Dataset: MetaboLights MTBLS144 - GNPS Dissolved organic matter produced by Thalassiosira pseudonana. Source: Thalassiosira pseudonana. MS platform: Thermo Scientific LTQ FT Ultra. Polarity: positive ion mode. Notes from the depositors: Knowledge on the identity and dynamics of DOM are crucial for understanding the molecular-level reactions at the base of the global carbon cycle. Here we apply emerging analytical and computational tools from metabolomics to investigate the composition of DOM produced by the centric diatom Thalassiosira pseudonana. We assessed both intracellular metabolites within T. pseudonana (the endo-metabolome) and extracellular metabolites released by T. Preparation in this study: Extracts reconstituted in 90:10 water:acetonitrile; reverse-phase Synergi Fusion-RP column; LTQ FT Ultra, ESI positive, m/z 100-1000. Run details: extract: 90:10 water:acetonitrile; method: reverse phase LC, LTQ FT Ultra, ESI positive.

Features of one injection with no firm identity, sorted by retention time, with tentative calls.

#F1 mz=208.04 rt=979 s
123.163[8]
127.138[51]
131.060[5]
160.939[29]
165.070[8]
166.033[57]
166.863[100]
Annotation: Likely inorganic or metal-containing ion. This scan alone may not settle the call. Estimated probability 0.78.

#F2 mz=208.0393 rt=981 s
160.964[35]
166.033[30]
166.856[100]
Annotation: Likely inorganic or metal-containing ion. Estimated probability 0.80.

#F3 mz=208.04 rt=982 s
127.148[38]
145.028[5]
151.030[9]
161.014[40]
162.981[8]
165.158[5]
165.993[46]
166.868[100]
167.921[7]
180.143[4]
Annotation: Likely inorganic or metal-containing ion. This scan alone may not settle the call. Estimated probability 0.74.

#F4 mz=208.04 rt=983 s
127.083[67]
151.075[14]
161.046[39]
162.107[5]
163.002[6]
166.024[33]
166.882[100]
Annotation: Likely inorganic or metal-containing ion. This scan alone may not settle the call. Estimated probability 0.78.

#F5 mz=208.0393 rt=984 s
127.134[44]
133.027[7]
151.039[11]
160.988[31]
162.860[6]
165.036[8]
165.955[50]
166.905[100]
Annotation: Likely inorganic or metal-containing ion. This scan alone may not settle the call. Estimated probability 0.77.

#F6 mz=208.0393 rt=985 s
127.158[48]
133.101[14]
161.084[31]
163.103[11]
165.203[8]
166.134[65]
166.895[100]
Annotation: Likely inorganic or metal-containing ion. This scan alone may not settle the call. Estimated probability 0.78.

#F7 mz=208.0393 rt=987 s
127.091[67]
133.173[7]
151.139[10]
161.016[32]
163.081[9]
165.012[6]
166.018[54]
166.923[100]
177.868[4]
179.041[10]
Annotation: Likely inorganic or metal-containing ion. This scan alone may not settle the call. Estimated probability 0.78.

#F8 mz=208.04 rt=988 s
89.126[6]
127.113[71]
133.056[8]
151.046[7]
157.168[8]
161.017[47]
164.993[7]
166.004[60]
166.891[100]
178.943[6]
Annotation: Likely inorganic or metal-containing ion. This scan alone may not settle the call. Estimated probability 0.77.

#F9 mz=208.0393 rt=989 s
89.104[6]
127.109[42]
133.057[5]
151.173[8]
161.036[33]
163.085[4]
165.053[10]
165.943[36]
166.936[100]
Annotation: Likely inorganic or metal-containing ion. This scan alone may not settle the call. Estimated probability 0.78.

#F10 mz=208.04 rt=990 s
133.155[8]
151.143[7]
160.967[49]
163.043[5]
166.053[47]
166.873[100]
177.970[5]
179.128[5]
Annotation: Likely inorganic or metal-containing ion. This scan alone may not settle the call. Estimated probability 0.61.

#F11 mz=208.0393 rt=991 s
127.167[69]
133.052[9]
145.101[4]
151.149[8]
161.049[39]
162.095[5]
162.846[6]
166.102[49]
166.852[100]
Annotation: Likely inorganic or metal-containing ion. This scan alone may not settle the call. Estimated probability 0.78.

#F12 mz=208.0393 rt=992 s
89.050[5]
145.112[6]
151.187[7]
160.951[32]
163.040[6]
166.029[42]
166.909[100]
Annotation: Likely inorganic or metal-containing ion. This scan alone may not settle the call. Estimated probability 0.71.

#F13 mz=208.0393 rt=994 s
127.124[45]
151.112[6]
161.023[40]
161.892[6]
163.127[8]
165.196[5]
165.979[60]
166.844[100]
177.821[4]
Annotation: Likely inorganic or metal-containing ion. This scan alone may not settle the call. Estimated probability 0.78.

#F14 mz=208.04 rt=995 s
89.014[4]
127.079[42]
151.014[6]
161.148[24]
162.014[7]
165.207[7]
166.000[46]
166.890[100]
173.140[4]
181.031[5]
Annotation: Likely inorganic or metal-containing ion. This scan alone may not settle the call. Estimated probability 0.77.

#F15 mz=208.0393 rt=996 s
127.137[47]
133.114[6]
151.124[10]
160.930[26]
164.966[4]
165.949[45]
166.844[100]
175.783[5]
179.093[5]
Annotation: Likely inorganic or metal-containing ion. Estimated probability 0.65.

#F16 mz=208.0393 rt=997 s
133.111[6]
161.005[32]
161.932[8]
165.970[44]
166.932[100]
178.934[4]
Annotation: Likely inorganic or metal-containing ion. This scan alone may not settle the call. Estimated probability 0.78.

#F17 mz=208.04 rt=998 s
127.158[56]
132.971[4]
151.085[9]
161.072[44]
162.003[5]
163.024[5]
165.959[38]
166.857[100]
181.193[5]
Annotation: Likely inorganic or metal-containing ion. This scan alone may not settle the call. Estimated probability 0.75.

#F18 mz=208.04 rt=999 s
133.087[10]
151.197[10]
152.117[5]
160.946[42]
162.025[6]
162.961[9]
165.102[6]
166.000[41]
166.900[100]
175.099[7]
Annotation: Likely inorganic or metal-containing ion. This scan alone may not settle the call. Estimated probability 0.76.

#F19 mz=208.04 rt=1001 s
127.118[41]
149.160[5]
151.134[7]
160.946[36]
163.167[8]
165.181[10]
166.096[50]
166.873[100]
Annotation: Likely inorganic or metal-containing ion. This scan alone may not settle the call. Estimated probability 0.74.

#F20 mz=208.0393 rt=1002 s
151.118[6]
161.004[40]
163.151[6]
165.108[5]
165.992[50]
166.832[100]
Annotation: Likely inorganic or metal-containing ion. This scan alone may not settle the call. Estimated probability 0.76.

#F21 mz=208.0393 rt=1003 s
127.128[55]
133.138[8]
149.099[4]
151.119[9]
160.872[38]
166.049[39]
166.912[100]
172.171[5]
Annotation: Likely inorganic or metal-containing ion. This scan alone may not settle the call. Estimated probability 0.78.

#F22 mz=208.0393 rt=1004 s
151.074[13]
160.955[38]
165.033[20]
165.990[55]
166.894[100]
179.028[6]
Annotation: Likely inorganic or metal-containing ion. This scan alone may not settle the call. Estimated probability 0.78.

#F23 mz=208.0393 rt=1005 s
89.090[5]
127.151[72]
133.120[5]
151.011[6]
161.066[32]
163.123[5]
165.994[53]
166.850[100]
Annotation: Likely inorganic or metal-containing ion. This scan alone may not settle the call. Estimated probability 0.76.

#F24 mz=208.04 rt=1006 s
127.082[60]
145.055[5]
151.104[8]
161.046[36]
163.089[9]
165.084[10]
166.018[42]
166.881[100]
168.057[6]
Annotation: Likely inorganic or metal-containing ion. This scan alone may not settle the call. Estimated probability 0.74.

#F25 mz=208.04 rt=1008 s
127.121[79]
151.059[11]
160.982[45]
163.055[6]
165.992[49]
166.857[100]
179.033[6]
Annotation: Likely inorganic or metal-containing ion. This scan alone may not settle the call. Estimated probability 0.78.

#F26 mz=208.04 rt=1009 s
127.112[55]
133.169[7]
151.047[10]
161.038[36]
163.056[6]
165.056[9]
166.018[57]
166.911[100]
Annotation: Likely inorganic or metal-containing ion. This scan alone may not settle the call. Estimated probability 0.78.

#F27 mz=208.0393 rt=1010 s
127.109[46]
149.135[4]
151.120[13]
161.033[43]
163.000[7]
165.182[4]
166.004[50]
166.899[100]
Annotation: Likely inorganic or metal-containing ion. This scan alone may not settle the call. Estimated probability 0.78.

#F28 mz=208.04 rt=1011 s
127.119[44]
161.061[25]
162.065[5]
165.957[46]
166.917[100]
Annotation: Likely inorganic or metal-containing ion. Estimated probability 0.80.

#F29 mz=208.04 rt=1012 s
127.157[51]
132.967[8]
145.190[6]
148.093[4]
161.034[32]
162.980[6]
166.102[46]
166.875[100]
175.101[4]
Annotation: Likely inorganic or metal-containing ion. This scan alone may not settle the call. Estimated probability 0.78.

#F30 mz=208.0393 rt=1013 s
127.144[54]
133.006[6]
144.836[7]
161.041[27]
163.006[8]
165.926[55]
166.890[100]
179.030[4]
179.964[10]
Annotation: Likely inorganic or metal-containing ion. This scan alone may not settle the call. Estimated probability 0.78.

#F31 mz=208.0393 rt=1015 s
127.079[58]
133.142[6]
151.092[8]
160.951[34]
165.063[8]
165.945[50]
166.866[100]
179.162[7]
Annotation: Likely inorganic or metal-containing ion. This scan alone may not settle the call. Estimated probability 0.75.

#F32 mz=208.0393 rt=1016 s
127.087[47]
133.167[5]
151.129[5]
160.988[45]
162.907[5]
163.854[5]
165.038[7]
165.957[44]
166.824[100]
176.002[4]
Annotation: Likely inorganic or metal-containing ion. This scan alone may not settle the call. Estimated probability 0.78.

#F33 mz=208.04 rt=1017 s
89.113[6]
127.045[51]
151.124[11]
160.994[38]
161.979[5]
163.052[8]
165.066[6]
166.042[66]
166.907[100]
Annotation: Likely inorganic or metal-containing ion. This scan alone may not settle the call. Estimated probability 0.75.

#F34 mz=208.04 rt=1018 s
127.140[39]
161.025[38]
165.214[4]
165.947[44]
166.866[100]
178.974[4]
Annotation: Likely inorganic or metal-containing ion. This scan alone may not settle the call. Estimated probability 0.69.
